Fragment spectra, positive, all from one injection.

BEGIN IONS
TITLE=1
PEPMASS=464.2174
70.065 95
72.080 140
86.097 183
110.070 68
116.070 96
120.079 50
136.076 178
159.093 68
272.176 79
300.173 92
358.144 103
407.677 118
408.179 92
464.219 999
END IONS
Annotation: Tentative composition C18H34N5O7S+. The call may need more than this one scan. Retention time: 384 s.
Peak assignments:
70.065: C4H8N+
72.080: C4H10N+
86.097: C5H12N+
116.070: C5H10NO2+
136.076: C8H10NO+
272.176: C16H22N3O+
300.173: C14H26N3O2S+
358.144: C15H24N3O5S+
408.179: C16H30N3O7S+
464.219: C18H34N5O7S+ precursor

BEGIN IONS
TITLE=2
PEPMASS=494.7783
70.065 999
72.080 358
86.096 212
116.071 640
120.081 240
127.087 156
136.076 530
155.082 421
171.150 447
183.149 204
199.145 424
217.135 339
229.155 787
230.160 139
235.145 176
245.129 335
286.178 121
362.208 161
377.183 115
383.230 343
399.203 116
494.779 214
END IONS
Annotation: By mass alone: 171.150 C9H19N2O+, 155.082 C7H11N2O2+, 136.076 C8H10NO+, 127.087 C6H11N2O+, 116.071 C5H10NO2+, 86.096 C5H12N+, 72.080 C4H10N+, 70.065 C4H8N+. Possible markers: 136.076 (tyrosine immonium), 86.096 (leucine or isoleucine immonium), 70.065 (proline immonium). No formula scored well. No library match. Retention time: 400 s.

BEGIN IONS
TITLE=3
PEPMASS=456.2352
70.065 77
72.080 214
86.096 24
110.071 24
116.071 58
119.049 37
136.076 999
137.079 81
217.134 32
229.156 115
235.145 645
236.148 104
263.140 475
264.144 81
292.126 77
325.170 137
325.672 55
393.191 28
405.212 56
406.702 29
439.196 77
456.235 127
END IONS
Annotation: By mass alone: 136.076 C8H10NO+, 116.071 C5H10NO2+. Possible markers: 136.076 (tyrosine immonium). No formula scored well. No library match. Retention time: 381 s.

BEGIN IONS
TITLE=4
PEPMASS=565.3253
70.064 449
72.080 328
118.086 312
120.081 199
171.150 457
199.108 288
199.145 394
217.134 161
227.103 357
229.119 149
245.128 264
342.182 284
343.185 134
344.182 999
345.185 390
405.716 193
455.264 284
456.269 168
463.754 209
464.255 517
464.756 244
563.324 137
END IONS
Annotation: By mass alone: 171.150 C9H19N2O+, 118.086 C5H12NO2+. No formula scored well. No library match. Retention time: 392 s.

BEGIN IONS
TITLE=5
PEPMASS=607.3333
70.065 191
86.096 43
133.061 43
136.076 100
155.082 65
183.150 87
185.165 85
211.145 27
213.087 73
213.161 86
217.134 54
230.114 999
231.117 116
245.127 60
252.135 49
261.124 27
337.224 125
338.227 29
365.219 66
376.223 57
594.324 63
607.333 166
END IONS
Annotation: By mass alone: 155.082 C7H11N2O2+, 136.076 C8H10NO+. No formula scored well. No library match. Retention time: 393 s.

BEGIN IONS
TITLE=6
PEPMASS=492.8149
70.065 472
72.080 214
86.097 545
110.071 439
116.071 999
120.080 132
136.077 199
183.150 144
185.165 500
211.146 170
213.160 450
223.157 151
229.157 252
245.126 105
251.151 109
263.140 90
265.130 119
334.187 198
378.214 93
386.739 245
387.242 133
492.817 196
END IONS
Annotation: By mass alone: 116.071 C5H10NO2+, 110.071 C5H8N3+, 86.097 C5H12N+, 72.080 C4H10N+, 70.065 C4H8N+. Possible markers: 110.071 (histidine immonium), 86.097 (leucine or isoleucine immonium), 70.065 (proline immonium). No formula scored well. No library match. Retention time: 378 s.

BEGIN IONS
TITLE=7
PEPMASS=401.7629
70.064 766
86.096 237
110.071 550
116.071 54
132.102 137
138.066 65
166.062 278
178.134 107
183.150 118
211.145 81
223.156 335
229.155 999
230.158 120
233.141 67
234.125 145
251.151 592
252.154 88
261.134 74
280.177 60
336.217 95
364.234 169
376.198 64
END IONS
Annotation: By mass alone: 138.066 C6H8N3O+, 132.102 C6H14NO2+, 116.071 C5H10NO2+, 110.071 C5H8N3+, 86.096 C5H12N+. Possible markers: 110.071 (histidine immonium), 86.096 (leucine or isoleucine immonium). No formula scored well. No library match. Retention time: 384 s.

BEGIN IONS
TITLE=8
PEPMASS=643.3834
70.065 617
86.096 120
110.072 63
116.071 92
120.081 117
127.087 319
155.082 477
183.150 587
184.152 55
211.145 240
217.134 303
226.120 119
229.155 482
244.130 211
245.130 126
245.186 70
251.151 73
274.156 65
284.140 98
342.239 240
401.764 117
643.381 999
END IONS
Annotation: [M+H]+ of C33H50N6O7; a weak lead is CCC(C)C(NC(=O)C1CCCN1C(=O)C(Cc1ccccc1)NC(=O)C1CCCN1C(=O)CN)C(=O)NC(CC(C)C)C(=O)O or something close to it. Retention time: 385 s.
Ranked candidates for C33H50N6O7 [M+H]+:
CCC(C)C(NC(=O)C(NC(=O)C1CCCN1C(=O)C(Cc1ccccc1)NC(=O)C1CCCN1C(=O)CN)C(C)CC)C(=O)O: 20%
CCC(C)C(NC(=O)C1CCCN1C(=O)C(Cc1ccccc1)NC(=O)C1CCCN1C(=O)CN)C(=O)NC(CC(C)C)C(=O)O: 8%
none of these: 72%
Peak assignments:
70.065: C4H8N+
86.096: C5H12N+
110.072: C5H8N3+
116.071: C5H10NO2+
127.087: C6H11N2O+
155.082: C7H11N2O2+
211.145: C11H19N2O2+
217.134: C13H17N2O+
226.120: C12H18O4+•
229.155: C11H21N2O3+
244.130: C10H18N3O4+
245.186: C12H25N2O3+
251.151: C14H21NO3+•
274.156: C17H22O3+•
284.140: C16H18N3O2+
342.239: C17H32N3O4+
643.381: C33H51N6O7+ precursor

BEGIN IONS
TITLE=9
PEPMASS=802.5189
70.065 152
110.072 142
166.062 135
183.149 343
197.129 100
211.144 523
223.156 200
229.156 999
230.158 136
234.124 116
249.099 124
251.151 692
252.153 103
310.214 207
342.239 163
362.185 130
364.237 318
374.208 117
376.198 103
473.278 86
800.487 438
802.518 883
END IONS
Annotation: Tentative composition C40H68N9O8+. Retention time: 385 s.
Ranked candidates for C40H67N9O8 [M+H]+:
CC(C)CC(N)C(=O)NC(Cc1cnc[nH]1)C(=O)NC(CC(C)C)C(=O)N1CCCC1C(=O)NC(CC(C)C)C(=O)N1CCCC1C(=O)NC(CC(C)C)C(=O)O: 41%
CC(C)CC(NC(=O)C(CC(C)C)NC(=O)C1CCCN1C(=O)C(CC(C)C)NC(=O)C1CCCN1C(=O)C(CC(C)C)NC(=O)C(N)Cc1cnc[nH]1)C(=O)O: 3%
none of these: 56%
Peak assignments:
70.065: C4H8N+
110.072: C5H8N3+
166.062: C7H8N3O2+
197.129: C10H17N2O2+
211.144: C11H19N2O2+
223.156: C11H19N4O+
229.156: C11H21N2O3+
234.124: C12H16N3O2+
249.099: C13H15NO4+•
251.151: C12H19N4O2+
310.214: C18H30O4+•
342.239: C17H32N3O4+
802.518: C40H68N9O8+ precursor

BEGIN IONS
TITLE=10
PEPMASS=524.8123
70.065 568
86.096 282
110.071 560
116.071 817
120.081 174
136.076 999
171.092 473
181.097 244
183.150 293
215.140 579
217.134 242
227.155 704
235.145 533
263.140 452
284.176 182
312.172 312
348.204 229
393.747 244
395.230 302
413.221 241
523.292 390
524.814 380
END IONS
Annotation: By mass alone: 171.092 C11H11N2+, 136.076 C8H10NO+, 116.071 C5H10NO2+, 110.071 C5H8N3+. Possible markers: 136.076 (tyrosine immonium), 110.071 (histidine immonium). No formula scored well. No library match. Retention time: 381 s.

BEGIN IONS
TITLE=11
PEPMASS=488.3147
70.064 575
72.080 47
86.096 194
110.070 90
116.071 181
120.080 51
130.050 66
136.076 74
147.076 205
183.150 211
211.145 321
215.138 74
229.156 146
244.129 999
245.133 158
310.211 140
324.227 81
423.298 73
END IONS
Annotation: By mass alone: 147.076 C5H11N2O3+, 116.071 C5H10NO2+. No formula scored well. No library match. Retention time: 381 s.

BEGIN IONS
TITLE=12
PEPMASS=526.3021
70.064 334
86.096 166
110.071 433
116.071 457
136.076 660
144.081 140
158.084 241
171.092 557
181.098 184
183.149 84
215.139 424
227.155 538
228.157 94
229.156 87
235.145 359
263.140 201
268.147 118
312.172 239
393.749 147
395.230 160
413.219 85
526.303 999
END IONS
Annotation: By mass alone: 171.092 C11H11N2+, 144.081 C10H10N+, 136.076 C8H10NO+, 116.071 C5H10NO2+, 110.071 C5H8N3+, 86.096 C5H12N+. Possible markers: 136.076 (tyrosine immonium), 110.071 (histidine immonium), 86.096 (leucine or isoleucine immonium). No formula scored well. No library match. Retention time: 382 s.

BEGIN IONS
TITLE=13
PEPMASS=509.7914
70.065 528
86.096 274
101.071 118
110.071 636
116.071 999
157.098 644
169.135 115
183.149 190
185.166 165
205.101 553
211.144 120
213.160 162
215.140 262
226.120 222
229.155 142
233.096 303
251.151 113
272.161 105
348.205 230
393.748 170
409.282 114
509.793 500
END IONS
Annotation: By mass alone: 116.071 C5H10NO2+, 110.071 C5H8N3+, 101.071 C4H9N2O+, 86.096 C5H12N+. Possible markers: 110.071 (histidine immonium), 86.096 (leucine or isoleucine immonium). No formula scored well. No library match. Retention time: 379 s.

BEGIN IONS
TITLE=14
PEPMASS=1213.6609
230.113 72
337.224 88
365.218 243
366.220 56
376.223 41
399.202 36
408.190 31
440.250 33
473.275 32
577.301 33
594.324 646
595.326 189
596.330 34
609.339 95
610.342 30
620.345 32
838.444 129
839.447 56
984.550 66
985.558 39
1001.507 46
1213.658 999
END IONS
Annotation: Tentative composition C61H89N12O14+. Retention time: 395 s.

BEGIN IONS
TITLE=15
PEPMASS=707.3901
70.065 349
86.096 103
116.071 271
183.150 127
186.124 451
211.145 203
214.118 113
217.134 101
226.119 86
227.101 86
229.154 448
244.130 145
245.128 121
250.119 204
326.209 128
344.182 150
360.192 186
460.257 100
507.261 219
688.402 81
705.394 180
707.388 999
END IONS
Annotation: By mass alone: 116.071 C5H10NO2+, 86.096 C5H12N+. Possible markers: 86.096 (leucine or isoleucine immonium). No formula scored well. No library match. Retention time: 398 s.

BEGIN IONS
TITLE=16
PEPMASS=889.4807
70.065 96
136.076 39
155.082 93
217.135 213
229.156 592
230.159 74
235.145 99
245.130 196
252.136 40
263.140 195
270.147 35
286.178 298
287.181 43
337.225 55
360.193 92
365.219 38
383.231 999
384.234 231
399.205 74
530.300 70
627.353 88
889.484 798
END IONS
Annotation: [M+H]+ of C46H64N8O10; a weak lead is CCC(C)C(NC(=O)C1CCCN1C(=O)CNC(=O)C1CCCN1C(=O)C(Cc1ccccc1)NC(=O)C1CCCN1C(=O)C(Cc1ccc(O)cc1)NC(=O)C(N)C(C)C)C(=O)O or something close to it. Retention time: 379 s.

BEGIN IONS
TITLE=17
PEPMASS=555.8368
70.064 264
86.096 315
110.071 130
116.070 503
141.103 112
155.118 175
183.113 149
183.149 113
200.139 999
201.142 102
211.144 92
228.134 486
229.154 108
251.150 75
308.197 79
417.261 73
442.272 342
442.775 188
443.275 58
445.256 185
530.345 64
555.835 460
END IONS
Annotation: By mass alone: 155.118 C8H15N2O+, 141.103 C7H13N2O+, 116.070 C5H10NO2+, 110.071 C5H8N3+. No formula scored well. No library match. Retention time: 403 s.

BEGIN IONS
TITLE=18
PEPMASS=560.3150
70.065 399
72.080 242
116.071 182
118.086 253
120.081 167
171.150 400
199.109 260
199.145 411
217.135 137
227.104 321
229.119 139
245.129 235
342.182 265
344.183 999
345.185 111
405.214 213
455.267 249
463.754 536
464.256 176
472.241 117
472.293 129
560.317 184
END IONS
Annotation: By mass alone: 118.086 C5H12NO2+, 116.071 C5H10NO2+, 72.080 C4H10N+, 70.065 C4H8N+. Possible markers: 70.065 (proline immonium). No formula scored well. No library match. Retention time: 380 s.

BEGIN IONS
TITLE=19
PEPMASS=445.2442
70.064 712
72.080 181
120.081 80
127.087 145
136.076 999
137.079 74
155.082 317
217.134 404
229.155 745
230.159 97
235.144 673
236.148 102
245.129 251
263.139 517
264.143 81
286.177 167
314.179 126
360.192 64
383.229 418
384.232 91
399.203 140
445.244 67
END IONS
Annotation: Losses from the precursor: C2H6O to 399.203. By mass alone: 155.082 C7H11N2O2+, 136.076 C8H10NO+, 127.087 C6H11N2O+. Possible markers: 136.076 (tyrosine immonium). No formula scored well. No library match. Retention time: 381 s.

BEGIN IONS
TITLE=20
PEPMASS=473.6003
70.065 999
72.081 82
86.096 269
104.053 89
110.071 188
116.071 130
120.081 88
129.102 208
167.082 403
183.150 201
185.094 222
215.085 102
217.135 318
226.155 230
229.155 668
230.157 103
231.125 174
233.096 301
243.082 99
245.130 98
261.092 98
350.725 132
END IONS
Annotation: By mass alone: 167.082 C8H11N2O2+, 129.102 C6H13N2O+, 110.071 C5H8N3+, 86.096 C5H12N+, 72.081 C4H10N+. Possible markers: 110.071 (histidine immonium), 86.096 (leucine or isoleucine immonium). No formula scored well. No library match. Retention time: 400 s.

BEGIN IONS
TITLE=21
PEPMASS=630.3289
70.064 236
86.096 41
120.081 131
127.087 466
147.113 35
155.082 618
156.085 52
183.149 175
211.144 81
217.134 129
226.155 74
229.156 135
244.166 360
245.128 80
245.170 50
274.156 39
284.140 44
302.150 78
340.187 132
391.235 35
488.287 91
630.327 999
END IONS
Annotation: By mass alone: 155.082 C7H11N2O2+, 127.087 C6H11N2O+, 86.096 C5H12N+. No formula scored well. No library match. Retention time: 399 s.

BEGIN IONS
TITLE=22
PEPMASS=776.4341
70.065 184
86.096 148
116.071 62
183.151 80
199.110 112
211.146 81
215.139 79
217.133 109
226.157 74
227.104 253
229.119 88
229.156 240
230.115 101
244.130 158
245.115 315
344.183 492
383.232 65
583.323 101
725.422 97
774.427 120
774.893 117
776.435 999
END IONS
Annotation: By mass alone: 116.071 C5H10NO2+, 86.096 C5H12N+, 70.065 C4H8N+. Possible markers: 86.096 (leucine or isoleucine immonium), 70.065 (proline immonium). No formula scored well. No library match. Retention time: 378 s.

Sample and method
Organism: Burkholderia
Acquired on: impact
Sample metadata: medium: LB; time: 24 h; extract: solid-phase extraction; strain: Burkholderia dolosa AU1058
Study: Burkholderia trimethoprim LB
Tags: Burkholderia, Trimethoprim
